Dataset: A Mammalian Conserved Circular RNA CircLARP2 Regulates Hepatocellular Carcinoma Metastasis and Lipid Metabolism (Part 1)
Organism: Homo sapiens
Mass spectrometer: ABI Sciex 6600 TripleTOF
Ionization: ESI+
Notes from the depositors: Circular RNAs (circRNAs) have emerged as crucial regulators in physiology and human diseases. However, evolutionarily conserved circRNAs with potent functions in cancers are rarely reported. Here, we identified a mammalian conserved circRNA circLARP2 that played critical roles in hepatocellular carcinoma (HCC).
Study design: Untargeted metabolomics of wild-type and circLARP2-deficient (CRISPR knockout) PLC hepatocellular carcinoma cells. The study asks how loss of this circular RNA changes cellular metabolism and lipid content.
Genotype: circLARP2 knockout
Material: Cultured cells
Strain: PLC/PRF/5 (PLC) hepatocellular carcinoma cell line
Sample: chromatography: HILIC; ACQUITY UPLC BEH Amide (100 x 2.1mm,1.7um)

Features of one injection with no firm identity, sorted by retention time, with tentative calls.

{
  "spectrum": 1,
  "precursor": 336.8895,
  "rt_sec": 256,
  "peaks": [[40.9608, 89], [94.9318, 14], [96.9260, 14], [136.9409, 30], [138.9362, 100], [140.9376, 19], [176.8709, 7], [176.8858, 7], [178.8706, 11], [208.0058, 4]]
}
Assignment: Reads as inorganic or metal-containing ion. Estimated probability 0.80.

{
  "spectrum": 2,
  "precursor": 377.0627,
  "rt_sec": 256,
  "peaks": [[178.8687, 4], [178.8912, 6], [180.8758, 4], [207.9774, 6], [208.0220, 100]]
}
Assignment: Formula candidates: C18H19BrFN2O+, score 0.31.

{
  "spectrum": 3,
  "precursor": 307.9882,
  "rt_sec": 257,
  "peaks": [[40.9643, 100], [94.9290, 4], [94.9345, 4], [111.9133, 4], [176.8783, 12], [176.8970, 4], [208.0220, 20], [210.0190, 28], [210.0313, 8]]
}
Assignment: Best ion formula, uncertain: C7H11NNaO7P2+. What was isolated is the M+2 isotope of that ion.

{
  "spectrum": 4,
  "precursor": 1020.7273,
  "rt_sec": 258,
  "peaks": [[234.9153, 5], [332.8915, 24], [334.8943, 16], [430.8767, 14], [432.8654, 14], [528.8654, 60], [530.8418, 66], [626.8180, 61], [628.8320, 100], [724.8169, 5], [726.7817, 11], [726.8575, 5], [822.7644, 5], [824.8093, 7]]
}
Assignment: Likely salt cluster ion: C11H6O20F15P2Na6K2+. A better scan would help confirm this. Estimated probability 0.73.

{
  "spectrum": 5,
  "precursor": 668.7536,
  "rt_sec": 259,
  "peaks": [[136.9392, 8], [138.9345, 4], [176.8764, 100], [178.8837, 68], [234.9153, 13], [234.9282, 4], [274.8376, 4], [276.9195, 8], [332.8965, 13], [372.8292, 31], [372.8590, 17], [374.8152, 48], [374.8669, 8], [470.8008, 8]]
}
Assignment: Reads as inorganic or metal-containing ion. Estimated probability 0.65.

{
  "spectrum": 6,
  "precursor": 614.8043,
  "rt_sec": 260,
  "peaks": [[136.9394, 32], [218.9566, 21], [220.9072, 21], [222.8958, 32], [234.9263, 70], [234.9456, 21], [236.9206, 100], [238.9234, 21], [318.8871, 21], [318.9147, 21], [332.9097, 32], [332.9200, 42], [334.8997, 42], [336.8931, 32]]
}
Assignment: Reads as inorganic or metal-containing ion. Estimated probability 0.65.

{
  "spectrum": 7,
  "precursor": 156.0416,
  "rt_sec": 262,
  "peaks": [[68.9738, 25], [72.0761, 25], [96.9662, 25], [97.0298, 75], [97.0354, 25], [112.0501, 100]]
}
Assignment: Ion formula C5H6N3O3+; adduct and structure open. A better scan would help confirm this.

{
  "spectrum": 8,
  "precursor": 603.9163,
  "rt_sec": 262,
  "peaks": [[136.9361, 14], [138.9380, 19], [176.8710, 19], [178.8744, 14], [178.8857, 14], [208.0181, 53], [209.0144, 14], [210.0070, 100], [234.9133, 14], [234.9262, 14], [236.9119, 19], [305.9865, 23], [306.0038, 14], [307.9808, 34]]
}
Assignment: Reads as inorganic or metal-containing ion. Estimated probability 0.65.

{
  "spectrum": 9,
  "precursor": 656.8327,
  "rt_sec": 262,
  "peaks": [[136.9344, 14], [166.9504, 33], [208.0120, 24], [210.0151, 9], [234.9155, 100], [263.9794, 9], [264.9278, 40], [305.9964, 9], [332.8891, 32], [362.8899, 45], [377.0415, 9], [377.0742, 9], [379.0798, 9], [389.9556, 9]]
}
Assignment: Reads as inorganic or metal-containing ion. A better scan would help confirm this. Estimated probability 0.78.

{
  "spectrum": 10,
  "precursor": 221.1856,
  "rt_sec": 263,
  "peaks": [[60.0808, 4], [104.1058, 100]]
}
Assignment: Formula candidates: C10H25N2O3+, score 0.54. If C10H25N2O3+: assigned ions: 104.1058 C5H14NO+, 60.0808 C3H10N+.

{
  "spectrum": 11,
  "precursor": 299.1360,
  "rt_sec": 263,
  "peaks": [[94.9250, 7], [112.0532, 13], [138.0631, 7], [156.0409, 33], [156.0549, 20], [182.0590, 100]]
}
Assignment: Formula candidates: C10H24N2O6P+, score 0.11.

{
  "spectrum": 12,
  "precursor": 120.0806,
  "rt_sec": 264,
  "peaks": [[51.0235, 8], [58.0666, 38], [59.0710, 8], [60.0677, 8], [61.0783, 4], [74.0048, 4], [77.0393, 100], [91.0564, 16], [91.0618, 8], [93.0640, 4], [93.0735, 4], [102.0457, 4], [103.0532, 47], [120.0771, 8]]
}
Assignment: Neutral losses: NH3 to 103.0532. Ion formula C8H10N+; adduct and structure open. A better scan would help confirm this. Estimated probability 0.90.

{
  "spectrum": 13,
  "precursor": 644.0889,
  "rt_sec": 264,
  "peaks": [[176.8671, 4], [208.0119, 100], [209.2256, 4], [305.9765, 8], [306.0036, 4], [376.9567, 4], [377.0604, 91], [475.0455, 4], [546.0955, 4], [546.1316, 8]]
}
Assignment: Formula candidates: C23H29NNaO15P2+, score 0.19; C19H33ClNO17P2+, score 0.11.

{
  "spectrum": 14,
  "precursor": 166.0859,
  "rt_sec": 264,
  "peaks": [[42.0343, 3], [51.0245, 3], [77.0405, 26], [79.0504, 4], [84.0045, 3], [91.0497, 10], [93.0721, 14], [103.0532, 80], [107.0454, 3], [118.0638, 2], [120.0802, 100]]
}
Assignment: Neutral losses: CH2O2 to 120.0802. Best ion formula, uncertain: C9H12NO2+. This spectrum alone may not be enough to confirm it. Estimated probability 0.63.
Possible structures for C9H11NO2 [M+H]+ (probability): Phenylalanine, NC(Cc1ccccc1)C(=O)O: 43%; 2-amino-2-cyclohepta-2,4,6-trien-1-ylacetic acid, NC(C(=O)O)C1C=CC=CC=C1: 3%; none of these: 54%

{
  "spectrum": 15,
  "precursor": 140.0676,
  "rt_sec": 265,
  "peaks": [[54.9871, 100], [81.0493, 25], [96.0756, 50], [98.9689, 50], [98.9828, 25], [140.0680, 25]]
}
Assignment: Ion formula C5H11NNaO2+; adduct and structure open. Possibly formed in the source. Much of the strong signal is not assigned to this ion.

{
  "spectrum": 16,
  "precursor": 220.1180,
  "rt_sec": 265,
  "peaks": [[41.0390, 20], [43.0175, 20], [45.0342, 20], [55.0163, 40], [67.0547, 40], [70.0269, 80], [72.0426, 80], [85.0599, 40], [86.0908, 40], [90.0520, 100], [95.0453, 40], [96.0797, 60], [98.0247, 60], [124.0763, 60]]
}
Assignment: Ion formula C9H18NO5+; adduct and structure open. A better scan would help confirm this.

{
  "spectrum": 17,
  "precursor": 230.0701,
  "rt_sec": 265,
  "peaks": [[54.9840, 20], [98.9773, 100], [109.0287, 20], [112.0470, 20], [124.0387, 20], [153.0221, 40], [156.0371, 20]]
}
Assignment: No annotation.

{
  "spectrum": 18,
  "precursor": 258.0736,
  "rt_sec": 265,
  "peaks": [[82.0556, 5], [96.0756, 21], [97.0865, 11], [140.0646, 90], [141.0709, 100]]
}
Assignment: Ion formula C9H17KNO5+; adduct and structure open. This ion alone may not settle the call. Much of the strong signal is not assigned to this ion.

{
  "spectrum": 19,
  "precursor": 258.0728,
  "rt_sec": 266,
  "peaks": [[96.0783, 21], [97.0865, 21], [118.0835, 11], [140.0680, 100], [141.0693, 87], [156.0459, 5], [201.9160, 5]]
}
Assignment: Ion formula C9H17KNO5+; adduct and structure open. This ion alone may not settle the call. Much of the strong signal is not assigned to this ion.

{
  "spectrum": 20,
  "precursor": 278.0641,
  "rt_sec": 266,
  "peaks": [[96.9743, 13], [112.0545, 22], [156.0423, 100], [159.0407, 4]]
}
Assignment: [M+K]+ of C9H13N5O3; best candidate, uncertain: Dihydrobiopterin, CC(O)C(O)C1=Nc2c([nH]c(N)nc2=O)NC1. This ion alone may not settle the call. Estimated probability 0.52.

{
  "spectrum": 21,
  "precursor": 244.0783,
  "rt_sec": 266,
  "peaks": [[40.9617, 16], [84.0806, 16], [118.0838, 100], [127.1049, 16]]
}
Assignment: Ion formula C8H15NNaO6+; adduct and structure open. This ion alone may not settle the call.

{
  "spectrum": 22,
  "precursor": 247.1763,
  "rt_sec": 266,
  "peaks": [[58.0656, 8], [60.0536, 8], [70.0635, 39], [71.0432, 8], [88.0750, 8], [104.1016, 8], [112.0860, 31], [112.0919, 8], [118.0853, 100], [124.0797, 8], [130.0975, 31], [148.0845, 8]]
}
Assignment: Fragments with one fitting formula: 118.0853 C5H12NO2+, 88.0750 C4H10NO+, 58.0656 C3H8N+.

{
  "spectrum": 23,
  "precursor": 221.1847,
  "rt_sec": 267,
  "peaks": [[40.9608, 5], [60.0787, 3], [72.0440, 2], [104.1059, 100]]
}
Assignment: Fragments with one fitting formula: 104.1059 C5H14NO+. Often a marker: 104.1059 (choline); isomers are possible. Formula candidates: C10H25N2O3+, score 0.47.

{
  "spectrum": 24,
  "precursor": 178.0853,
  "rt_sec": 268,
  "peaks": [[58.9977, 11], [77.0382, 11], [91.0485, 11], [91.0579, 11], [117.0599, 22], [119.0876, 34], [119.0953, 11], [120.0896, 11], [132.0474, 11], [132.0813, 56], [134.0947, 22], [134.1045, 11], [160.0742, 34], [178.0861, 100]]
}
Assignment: Neutral losses: H2O to 160.0742, CO2 to 134.0947. Fragments with one fitting formula: 132.0813 C9H10N+.

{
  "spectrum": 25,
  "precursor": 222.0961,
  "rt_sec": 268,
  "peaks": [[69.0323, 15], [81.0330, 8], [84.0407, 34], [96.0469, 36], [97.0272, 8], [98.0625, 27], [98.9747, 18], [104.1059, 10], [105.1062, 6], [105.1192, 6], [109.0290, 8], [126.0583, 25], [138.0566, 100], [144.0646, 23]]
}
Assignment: Ion formula C8H16NO6+; adduct and structure open. A better scan would help confirm this. Much of the strong signal is not assigned to this ion.

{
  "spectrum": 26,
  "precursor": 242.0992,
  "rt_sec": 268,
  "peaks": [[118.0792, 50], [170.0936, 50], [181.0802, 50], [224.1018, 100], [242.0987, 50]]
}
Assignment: Ion formula C9H17NNaO5+; adduct and structure open. This ion alone may not settle the call. Much of the strong signal is not assigned to this ion.

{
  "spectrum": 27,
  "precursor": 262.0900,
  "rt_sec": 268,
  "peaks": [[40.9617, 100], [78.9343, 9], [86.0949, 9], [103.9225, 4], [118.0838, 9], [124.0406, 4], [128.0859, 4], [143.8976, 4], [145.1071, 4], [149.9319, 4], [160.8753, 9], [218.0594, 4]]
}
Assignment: Best ion formula, uncertain: C9H13N5NaO3+. This ion alone may not settle the call. Much of the strong signal is not assigned to this ion. The spectrum may be mixed.

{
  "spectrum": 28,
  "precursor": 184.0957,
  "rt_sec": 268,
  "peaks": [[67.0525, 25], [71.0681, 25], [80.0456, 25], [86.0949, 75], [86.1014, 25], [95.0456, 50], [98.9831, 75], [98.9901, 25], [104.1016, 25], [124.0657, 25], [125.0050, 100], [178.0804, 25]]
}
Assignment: Best ion formula, uncertain: C9H14NO3+. This ion alone may not settle the call. Much of the strong signal is not assigned to this ion.

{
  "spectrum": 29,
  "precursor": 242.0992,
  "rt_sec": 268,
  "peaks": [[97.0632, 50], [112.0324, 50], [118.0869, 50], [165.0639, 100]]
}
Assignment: [M+Na]+ of C9H17NO5; probably pantothenic acid, CC(C)(CO)C(O)C(=O)NCCC(=O)O or a near isomer. This ion alone may not settle the call. Estimated probability 0.77.
